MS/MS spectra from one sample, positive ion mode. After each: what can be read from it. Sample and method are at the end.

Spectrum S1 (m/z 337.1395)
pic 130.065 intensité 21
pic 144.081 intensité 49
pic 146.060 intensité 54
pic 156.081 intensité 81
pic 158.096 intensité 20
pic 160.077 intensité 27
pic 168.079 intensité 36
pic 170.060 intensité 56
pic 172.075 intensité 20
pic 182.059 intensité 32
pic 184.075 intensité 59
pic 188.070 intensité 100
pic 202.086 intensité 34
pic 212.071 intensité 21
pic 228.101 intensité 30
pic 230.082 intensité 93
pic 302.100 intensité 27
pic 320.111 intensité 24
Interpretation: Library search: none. No confident formula. Small ions: 156.081 C11H10N+, 144.081 C10H10N+, 130.065 C9H8N+. Commonly read as 130.065 (indole methylene), though other structures fit. Retention time: 1.0 min.

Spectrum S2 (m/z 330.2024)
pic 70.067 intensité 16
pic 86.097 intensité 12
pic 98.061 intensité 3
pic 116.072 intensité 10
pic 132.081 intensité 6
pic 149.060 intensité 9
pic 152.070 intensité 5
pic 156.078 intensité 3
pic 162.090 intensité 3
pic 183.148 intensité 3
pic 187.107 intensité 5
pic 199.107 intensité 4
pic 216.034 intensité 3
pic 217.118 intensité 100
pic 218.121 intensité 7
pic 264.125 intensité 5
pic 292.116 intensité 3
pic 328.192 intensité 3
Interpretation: Likely formula C15H27N3O5 ([M+H]+, ion C15H28N3O5+). Likely class: Carboxylic acids and derivatives. This scan alone may not settle the call. Confidence 0.92. Retention time: 1.0 min.
Chance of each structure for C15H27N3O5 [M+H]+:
  Ile-Pro-Thr, CCC(C)C(N)C(=O)N1CCCC1C(=O)NC(C(=O)O)C(C)O, p=0.21
  none of these, p=0.79

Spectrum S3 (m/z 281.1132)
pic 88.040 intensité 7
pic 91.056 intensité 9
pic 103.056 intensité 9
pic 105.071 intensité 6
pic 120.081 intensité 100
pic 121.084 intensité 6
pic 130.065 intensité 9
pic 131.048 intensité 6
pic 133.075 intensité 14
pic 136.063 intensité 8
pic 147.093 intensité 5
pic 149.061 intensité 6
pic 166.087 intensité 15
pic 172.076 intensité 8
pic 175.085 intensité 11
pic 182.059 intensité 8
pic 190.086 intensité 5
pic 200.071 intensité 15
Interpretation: Likely formula C13H16N2O5 ([M+H]+, ion C13H17N2O5+). This scan alone may not settle the call. Confidence 0.93. Retention time: 1.0 min.
Chance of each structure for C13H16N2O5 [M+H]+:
  beta-aspartyl-phenylalanine, NC(CC(=O)NC(Cc1ccccc1)C(=O)O)C(=O)O, p=0.48
  Asp-Phe, NC(CC(=O)O)C(=O)NC(Cc1ccccc1)C(=O)O, p=0.05
  none of these, p=0.47

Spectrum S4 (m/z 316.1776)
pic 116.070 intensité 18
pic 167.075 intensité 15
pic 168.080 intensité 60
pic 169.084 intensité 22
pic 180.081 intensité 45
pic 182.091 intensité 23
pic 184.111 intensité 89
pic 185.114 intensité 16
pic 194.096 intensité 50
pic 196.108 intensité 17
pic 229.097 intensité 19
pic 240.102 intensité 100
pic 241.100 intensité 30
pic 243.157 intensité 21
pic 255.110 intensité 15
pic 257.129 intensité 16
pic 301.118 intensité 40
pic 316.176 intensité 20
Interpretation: Probably not a sample metabolite as such: calcium adduct ion, CaC12H31NO4Na+. Confidence 0.61. Retention time: 1.0 min.

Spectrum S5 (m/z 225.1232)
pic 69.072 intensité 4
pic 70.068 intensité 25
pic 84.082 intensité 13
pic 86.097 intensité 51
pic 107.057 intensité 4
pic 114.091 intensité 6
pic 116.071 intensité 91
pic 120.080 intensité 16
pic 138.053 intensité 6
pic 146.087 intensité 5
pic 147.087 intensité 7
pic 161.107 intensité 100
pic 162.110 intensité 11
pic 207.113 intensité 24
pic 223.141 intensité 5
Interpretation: Likely formula C11H16N2O3 ([M+H]+, ion C11H17N2O3+). Confidence 0.87. Retention time: 1.0 min.

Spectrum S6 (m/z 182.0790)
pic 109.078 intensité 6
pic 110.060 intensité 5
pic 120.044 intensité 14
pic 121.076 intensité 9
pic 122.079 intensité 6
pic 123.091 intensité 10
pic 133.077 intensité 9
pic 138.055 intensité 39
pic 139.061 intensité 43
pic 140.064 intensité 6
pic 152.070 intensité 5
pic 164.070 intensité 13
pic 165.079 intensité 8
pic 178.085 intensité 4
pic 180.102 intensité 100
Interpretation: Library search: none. No confident formula. Small ions: 138.055 C7H8NO2+, 110.060 C6H8NO+. Retention time: 1.1 min.

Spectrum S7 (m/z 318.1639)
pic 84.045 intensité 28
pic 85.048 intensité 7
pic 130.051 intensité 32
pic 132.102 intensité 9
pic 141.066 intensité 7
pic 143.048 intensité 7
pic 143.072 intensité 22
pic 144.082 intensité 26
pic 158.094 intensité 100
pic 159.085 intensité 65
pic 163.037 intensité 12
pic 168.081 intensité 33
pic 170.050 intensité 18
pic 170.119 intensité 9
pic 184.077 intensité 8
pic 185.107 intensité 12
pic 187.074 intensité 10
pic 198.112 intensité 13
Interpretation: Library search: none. No confident formula. Small ions: 168.081 C12H10N+, 132.102 C6H14NO2+. Retention time: 1.1 min.

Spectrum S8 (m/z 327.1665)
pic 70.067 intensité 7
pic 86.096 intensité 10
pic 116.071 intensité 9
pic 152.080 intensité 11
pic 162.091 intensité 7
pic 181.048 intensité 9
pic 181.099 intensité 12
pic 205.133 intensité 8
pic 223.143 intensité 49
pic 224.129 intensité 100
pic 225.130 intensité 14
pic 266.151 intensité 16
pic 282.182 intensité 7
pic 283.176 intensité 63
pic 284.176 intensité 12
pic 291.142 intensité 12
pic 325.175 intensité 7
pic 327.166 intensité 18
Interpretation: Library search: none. No confident formula. Neutral losses: CO2 to 283.176. Small ions: 116.071 C5H10NO2+. Retention time: 1.2 min.

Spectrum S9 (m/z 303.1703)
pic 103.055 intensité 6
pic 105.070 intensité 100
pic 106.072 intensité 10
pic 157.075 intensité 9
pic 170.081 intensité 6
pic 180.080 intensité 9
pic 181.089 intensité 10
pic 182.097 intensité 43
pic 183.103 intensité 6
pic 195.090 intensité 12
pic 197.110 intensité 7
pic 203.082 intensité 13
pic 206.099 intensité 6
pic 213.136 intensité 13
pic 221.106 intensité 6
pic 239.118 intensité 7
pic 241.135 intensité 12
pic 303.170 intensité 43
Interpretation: Likely formula C17H22N2O3 ([M+H]+, ion C17H23N2O3+). Confidence 0.80. Retention time: 1.3 min.

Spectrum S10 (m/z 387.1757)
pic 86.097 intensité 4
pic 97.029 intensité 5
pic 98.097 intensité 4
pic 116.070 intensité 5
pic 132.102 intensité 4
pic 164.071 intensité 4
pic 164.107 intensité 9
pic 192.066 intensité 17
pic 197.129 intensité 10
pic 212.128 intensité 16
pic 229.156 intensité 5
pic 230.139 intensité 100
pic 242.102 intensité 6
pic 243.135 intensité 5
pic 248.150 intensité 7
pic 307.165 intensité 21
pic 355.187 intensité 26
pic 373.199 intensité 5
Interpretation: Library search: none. Formula candidates: C17H27N2O8+ 0.51. Retention time: 1.3 min.

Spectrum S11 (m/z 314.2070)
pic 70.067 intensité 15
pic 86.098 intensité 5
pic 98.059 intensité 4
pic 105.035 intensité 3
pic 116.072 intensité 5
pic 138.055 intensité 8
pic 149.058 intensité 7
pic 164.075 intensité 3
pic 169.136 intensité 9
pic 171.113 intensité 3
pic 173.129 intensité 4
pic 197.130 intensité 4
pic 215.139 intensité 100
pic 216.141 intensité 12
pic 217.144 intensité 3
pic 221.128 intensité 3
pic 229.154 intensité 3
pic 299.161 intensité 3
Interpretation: Tentatively Pro-Val-Val, CC(C)C(NC(=O)C(NC(=O)C1CCCN1)C(C)C)C(=O)O or a related isomer (C15H27N3O4, [M+H]+). This scan alone may not settle the call. Confidence 0.65. Retention time: 1.3 min.
Chance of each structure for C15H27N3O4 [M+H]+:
  Pro-Val-Val, CC(C)C(NC(=O)C(NC(=O)C1CCCN1)C(C)C)C(=O)O, p=0.65
  none of these, p=0.35

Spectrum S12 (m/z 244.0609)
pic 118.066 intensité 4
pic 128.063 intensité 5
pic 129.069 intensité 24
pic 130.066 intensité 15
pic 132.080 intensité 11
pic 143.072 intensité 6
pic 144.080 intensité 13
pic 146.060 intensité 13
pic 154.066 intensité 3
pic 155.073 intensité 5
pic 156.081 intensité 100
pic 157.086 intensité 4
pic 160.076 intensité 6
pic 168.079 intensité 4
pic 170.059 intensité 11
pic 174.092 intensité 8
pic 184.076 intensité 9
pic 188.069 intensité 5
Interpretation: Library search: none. Formula candidates: C13H10NO4+ 0.61. If right, neutral C13H9NO4, [M+H]+. Neutral losses: C2H2O3 to 170.059. Small ions: 156.081 C11H10N+, 130.066 C9H8N+. Retention time: 1.4 min.

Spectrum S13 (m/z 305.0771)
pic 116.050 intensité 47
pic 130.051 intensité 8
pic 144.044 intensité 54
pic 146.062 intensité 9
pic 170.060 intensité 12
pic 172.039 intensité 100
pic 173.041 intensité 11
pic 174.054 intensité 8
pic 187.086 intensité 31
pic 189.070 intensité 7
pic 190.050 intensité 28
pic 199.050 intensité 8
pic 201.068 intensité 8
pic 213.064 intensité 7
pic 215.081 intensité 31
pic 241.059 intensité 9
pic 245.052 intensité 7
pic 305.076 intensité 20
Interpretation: Tentatively 2-(2-oxo-1,2-dihydroquinoline-4-carboxamido)succinic acid, O=C(O)CC(NC(=O)c1cc(O)nc2ccccc12)C(=O)O or a related isomer (C14H12N2O6, [M+H]+). Likely class: Carboxylic acids and derivatives. Confidence 0.50. Retention time: 1.5 min.
Chance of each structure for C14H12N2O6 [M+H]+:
  2-(2-oxo-1,2-dihydroquinoline-4-carboxamido)succinic acid, O=C(O)CC(NC(=O)c1cc(O)nc2ccccc12)C(=O)O, p=0.30
  none of these, p=0.70

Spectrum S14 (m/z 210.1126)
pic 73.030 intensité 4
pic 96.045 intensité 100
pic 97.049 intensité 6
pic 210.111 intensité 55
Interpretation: Likely formula C11H15NO3 ([M+H]+, ion C11H16NO3+). Confidence 0.89. Retention time: 1.5 min.

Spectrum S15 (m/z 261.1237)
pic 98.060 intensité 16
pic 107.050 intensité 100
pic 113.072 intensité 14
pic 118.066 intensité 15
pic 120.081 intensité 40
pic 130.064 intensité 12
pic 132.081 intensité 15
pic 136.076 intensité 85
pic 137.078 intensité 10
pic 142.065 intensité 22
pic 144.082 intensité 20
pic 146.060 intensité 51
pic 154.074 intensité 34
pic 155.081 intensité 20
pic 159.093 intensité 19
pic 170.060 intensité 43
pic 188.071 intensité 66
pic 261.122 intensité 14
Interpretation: cyclo(tyrosyl-prolyl), O=C1NC(Cc2ccc(O)cc2)C(=O)N2CCCC12 or a close isomer (C14H16N2O3, [M+H]+). Likely class: Carboxylic acids and derivatives. This scan alone may not settle the call. Confidence 0.93. Retention time: 1.6 min.
Chance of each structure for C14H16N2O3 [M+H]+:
  cyclo(tyrosyl-prolyl), O=C1NC(Cc2ccc(O)cc2)C(=O)N2CCCC12, p=0.93
  none of these, p=0.07

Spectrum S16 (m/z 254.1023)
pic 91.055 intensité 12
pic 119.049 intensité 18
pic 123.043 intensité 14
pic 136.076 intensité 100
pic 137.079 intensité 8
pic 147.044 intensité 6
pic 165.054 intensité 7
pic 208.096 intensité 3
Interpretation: Tentatively N-Lactoyl-tyrosine (N-Lac-Tyr), CC(O)C(=O)NC(Cc1ccc(O)cc1)C(=O)O (C12H15NO5, [M+H]+). Likely class: Carboxylic acids and derivatives. Confidence 0.67. Retention time: 1.6 min.
Chance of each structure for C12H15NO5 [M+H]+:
  N-Lactoyl-tyrosine (N-Lac-Tyr), CC(O)C(=O)NC(Cc1ccc(O)cc1)C(=O)O, p=0.67
  none of these, p=0.33

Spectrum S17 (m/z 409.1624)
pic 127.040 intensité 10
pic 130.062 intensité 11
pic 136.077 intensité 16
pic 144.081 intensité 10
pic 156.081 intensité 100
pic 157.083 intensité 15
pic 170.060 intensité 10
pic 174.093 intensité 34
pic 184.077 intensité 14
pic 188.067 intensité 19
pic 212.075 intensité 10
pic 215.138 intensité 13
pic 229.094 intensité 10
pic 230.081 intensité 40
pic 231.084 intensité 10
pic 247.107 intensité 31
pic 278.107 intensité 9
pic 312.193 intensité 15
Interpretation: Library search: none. No confident formula. Small ions: 156.081 C11H10N+, 144.081 C10H10N+. Retention time: 1.6 min.

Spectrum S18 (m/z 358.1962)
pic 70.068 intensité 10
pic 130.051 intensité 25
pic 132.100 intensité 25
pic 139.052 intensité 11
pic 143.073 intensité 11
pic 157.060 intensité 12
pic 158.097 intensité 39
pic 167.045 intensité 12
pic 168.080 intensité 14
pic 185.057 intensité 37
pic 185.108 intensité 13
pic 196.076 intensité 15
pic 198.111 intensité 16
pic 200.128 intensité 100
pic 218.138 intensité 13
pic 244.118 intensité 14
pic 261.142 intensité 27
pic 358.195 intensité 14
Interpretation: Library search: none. No confident formula. Small ions: 157.060 C6H9N2O3+. Retention time: 1.7 min.

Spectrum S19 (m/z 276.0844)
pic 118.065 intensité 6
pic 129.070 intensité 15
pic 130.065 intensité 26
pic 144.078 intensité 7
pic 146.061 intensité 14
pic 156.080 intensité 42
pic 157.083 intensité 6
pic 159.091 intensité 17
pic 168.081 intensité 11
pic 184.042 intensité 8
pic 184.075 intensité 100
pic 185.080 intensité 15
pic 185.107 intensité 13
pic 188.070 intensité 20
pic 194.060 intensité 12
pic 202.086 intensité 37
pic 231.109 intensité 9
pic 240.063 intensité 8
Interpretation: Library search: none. No confident formula. Small ions: 156.080 C11H10N+, 130.065 C9H8N+, 118.065 C8H8N+. Commonly read as 130.065 (indole methylene), though other structures fit. Retention time: 1.7 min.

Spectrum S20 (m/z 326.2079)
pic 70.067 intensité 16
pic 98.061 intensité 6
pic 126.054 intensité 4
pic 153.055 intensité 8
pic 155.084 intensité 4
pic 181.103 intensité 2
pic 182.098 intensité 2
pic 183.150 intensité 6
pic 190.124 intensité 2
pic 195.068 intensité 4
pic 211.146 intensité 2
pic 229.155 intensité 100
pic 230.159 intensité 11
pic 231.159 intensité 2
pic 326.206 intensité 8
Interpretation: Tentatively Pro-Pro-Ile, CCC(C)C(NC(=O)C1CCCN1C(=O)C1CCCN1)C(=O)O or a related isomer (C16H27N3O4, [M+H]+). Likely class: Polypeptides. This scan alone may not settle the call. Confidence 0.51. Retention time: 1.7 min.
Chance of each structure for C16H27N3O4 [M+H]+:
  Pro-Pro-Ile, CCC(C)C(NC(=O)C1CCCN1C(=O)C1CCCN1)C(=O)O, p=0.09
  Pro-Pro-Leu, CC(C)CC(NC(=O)C1CCCN1C(=O)C1CCCN1)C(=O)O, p=0.07
  none of these, p=0.84

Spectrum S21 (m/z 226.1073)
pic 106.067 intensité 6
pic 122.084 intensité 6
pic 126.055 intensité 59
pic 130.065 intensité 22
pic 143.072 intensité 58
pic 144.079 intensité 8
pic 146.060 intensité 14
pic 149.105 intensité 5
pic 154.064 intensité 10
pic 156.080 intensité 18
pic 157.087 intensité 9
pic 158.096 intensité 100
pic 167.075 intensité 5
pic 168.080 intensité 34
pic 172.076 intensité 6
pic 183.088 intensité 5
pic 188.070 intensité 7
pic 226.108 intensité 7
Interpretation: Ion formula probably C11H16NO4+. This spectrum alone may not be enough to confirm it. Retention time: 1.8 min.

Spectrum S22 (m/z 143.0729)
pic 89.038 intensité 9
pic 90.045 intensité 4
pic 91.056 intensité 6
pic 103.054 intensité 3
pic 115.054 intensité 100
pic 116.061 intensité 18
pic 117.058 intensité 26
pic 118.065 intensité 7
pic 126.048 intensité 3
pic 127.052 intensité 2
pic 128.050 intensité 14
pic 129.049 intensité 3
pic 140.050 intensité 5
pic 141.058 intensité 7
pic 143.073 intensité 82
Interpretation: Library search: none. No confident formula. Small ions: 128.050 C9H6N+, 115.054 C9H7+, 89.038 C7H5+. Retention time: 1.9 min.

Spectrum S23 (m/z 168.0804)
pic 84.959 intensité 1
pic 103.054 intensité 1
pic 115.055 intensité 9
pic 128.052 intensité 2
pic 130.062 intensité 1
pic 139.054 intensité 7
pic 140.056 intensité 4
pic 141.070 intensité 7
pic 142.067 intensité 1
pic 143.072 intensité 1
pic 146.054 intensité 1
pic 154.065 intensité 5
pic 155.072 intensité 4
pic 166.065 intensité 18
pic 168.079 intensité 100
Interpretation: Likely formula C12H9N ([M+H]+, ion C12H10N+). Confidence 0.96. Retention time: 1.9 min.
Chance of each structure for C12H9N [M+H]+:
  Carbazole, c1ccc2c(c1)[nH]c1ccccc12, p=0.17
  4H-benzo[de]quinoline, C1=Cc2cccc3nccc(c23)C1, p=0.10
  5H-Indeno[1,2-b]pyridine, c1ccc2c(c1)Cc1cccnc1-2, p=0.04
  none of these, p=0.69

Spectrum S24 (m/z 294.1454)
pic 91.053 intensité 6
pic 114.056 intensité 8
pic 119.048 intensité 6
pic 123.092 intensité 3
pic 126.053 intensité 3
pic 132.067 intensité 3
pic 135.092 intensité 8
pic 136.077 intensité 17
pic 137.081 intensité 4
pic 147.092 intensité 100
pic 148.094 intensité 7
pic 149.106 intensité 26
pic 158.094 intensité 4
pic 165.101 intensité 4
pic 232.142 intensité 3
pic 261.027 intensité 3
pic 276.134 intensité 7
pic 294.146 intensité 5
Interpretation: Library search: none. Formula candidates: C14H20N3O4+ 0.48. Small ions: 147.092 C9H11N2+, 135.092 C8H11N2+. Retention time: 1.9 min.

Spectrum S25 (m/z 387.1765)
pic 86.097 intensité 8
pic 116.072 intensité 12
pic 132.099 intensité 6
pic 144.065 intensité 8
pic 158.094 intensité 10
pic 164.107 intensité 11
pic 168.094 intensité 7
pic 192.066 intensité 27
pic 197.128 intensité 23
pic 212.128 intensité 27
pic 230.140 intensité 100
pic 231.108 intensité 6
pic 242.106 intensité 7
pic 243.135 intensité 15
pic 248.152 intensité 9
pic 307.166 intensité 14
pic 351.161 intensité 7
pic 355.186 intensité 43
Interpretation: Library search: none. Formula candidates: C17H27N2O8+ 0.21. Small ions: 164.107 C10H14NO+, 144.065 C6H10NO3+, 86.097 C5H12N+. Retention time: 2.0 min.

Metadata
Source given for the study: food metagenome
Mass spectrometer: maXis
Preparation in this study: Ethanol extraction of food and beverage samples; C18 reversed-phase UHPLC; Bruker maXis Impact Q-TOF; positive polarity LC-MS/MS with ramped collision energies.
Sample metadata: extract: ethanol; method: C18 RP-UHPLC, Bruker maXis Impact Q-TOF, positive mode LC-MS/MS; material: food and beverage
Study: Global Foodomics dataset 3500
